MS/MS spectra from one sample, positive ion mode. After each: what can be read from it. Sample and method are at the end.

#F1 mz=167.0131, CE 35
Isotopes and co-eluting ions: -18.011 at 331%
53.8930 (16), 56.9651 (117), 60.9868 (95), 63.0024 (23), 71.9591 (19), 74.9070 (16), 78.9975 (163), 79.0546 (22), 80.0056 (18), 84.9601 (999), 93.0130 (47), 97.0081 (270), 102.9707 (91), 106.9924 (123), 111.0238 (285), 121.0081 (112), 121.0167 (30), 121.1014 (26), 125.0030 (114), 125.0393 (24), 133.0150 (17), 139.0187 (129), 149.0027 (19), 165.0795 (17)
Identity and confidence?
Probably not a sample metabolite as such: calcium adduct ion, CaC5H7N2O2+. (p = 0.70). Retention time: 817 s.

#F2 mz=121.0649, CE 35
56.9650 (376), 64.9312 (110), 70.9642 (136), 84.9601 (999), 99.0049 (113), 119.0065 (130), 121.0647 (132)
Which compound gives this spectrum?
Tentative composition C8H9O+. May be an in-source fragment. Some main peaks are unassigned, so the spectrum may be mixed. The spectrum may be mixed. Retention time: 817 s.

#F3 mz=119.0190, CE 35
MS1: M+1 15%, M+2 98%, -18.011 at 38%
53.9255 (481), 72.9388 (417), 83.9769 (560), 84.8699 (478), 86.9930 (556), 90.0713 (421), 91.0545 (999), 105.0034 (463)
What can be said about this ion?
Probably not a sample metabolite as such: magnesium adduct ion, MgC2H7O4+. A better scan would help confirm this. (p = 0.73). Retention time: 817 s.

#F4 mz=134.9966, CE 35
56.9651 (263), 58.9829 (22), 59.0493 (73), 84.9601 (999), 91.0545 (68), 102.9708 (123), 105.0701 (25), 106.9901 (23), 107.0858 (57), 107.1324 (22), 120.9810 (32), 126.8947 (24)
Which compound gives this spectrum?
Probably not a sample metabolite as such: calcium adduct ion, CaC2H7O4+. (p = 0.88) The spectrum may be mixed. Retention time: 818 s.

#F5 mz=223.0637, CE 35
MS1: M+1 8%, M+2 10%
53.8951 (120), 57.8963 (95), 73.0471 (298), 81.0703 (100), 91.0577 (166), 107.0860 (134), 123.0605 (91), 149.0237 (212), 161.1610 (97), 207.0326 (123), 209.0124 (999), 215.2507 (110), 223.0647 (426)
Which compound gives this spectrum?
Reads as metal adduct ion. (p = 0.55). Retention time: 818 s.

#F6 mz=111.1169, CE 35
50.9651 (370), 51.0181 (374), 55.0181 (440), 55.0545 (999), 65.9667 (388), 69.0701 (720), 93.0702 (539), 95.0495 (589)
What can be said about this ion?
Composition C8H15+; not identified further. The spectrum may be mixed. Retention time: 818 s.

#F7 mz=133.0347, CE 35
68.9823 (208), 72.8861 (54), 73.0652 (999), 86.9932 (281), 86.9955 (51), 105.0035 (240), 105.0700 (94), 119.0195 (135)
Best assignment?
Probably not a sample metabolite as such: magnesium adduct ion, MgC3H9O4+. (p = 0.97) The spectrum may be mixed. Retention time: 818 s.

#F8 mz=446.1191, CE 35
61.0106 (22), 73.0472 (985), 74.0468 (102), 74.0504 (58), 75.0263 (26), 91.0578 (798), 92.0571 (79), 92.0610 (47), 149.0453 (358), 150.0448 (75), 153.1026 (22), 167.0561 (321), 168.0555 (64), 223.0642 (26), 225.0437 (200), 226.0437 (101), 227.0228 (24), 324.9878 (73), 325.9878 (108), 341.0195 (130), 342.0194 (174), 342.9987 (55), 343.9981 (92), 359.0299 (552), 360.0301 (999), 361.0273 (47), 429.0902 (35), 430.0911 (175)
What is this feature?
Reads as siloxane background ion. (p = 0.95). Retention time: 819 s.

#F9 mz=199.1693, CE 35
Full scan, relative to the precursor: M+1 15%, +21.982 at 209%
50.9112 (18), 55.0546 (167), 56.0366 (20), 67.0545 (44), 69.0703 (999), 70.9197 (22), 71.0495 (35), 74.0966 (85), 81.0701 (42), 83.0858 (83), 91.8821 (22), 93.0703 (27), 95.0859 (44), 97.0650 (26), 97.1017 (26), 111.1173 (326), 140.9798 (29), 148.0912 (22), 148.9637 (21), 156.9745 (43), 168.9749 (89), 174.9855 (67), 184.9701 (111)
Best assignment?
Ion C12H23O2+, likely [M+H]+ of C12H22O2; structure open. (p = 0.86). Retention time: 819 s.
Peaks:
- 55.0546 C4H7+
- 67.0545 C5H7+
- 69.0703 C5H9+
- 81.0701 C6H9+
- 83.0858 C6H11+
- 95.0859 C7H11+
- 111.1173 C8H15+ (loss of C4H8O2)

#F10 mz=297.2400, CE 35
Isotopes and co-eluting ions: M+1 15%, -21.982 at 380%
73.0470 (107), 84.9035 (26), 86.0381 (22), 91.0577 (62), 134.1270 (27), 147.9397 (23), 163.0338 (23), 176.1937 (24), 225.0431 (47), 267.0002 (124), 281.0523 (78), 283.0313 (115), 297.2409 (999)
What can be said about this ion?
Composition C16H34NaO3+; not identified further. This ion alone may not settle the call. Retention time: 820 s.

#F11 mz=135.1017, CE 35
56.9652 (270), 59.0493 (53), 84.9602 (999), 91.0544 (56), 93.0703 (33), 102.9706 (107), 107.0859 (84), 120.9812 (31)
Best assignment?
Tentative composition C6H15O3+. Some main peaks are unassigned, so the spectrum may be mixed. The spectrum may be mixed. Retention time: 820 s.

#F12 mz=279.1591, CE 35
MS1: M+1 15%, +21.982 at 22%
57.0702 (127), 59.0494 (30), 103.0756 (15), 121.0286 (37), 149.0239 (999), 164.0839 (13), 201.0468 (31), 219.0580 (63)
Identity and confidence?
[M+H]+ of C16H22O4; probably Dibutyl phthalate, CCCCOC(=O)c1ccccc1C(=O)OCCCC or a near isomer. Class: Benzene and substituted derivatives. (p = 0.82). Retention time: 820 s.
Ranked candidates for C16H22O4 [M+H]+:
- Dibutyl phthalate, CCCCOC(=O)c1ccccc1C(=O)OCCCC (82%)
- Diisobutyl phthalate, CC(C)COC(=O)c1ccccc1C(=O)OCC(C)C (6%)
- not listed (12%)
Peaks:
- 57.0702 C4H9+
- 149.0239 C8H5O3+

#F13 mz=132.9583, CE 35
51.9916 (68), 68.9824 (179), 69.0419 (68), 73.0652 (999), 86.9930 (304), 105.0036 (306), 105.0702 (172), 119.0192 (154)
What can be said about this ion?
Unknown. The spectrum may be mixed. Retention time: 820 s.

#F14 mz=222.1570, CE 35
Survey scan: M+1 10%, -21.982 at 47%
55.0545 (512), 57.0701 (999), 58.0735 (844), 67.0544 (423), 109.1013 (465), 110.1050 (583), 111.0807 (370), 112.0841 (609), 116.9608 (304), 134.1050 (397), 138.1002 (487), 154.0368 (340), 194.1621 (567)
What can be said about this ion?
Composition C14H21O2+; not identified further. The selected precursor is its M+1 isotope peak. Retention time: 820 s.

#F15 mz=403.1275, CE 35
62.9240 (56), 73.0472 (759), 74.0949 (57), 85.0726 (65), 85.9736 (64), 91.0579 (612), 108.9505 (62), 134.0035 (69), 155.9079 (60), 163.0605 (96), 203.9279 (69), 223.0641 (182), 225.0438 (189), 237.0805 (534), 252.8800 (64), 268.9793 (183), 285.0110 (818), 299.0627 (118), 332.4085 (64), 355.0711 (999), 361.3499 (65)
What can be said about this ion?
Reads as siloxane background ion. (p = 0.95). Retention time: 820 s.

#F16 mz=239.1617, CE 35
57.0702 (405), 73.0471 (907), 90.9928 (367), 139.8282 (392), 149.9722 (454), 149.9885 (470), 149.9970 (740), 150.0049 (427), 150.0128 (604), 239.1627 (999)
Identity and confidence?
Reads as siloxane background ion. A better scan would help confirm this. (p = 0.93) The spectrum may be mixed. Retention time: 820 s.

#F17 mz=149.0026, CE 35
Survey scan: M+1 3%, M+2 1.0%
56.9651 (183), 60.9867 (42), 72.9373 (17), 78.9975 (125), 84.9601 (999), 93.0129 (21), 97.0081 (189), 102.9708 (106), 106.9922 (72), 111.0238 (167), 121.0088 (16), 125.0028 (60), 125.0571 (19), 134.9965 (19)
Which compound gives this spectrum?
Probably not a sample metabolite as such: calcium adduct ion, CaC5H5N2O+. (p = 0.70). Retention time: 821 s.

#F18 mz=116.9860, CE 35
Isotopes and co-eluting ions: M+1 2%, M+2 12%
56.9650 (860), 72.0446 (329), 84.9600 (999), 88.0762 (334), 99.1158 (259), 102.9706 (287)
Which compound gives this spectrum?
Reads as inorganic or metal-containing ion. A better scan would help confirm this. (p = 0.78). Retention time: 821 s.

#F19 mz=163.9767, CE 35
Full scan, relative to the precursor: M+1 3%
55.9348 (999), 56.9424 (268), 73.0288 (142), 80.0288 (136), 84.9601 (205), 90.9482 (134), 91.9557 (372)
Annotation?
Reads as inorganic or metal-containing ion. (p = 0.80). Retention time: 821 s.

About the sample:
Source: Vibrio cholerae
MS platform: Thermo Fusion Orbitrap
Sample: material: bacterial cells; method: rp pos; strain: N16961 background; sample source: Bacterial origin; factor: mutanat
Dataset: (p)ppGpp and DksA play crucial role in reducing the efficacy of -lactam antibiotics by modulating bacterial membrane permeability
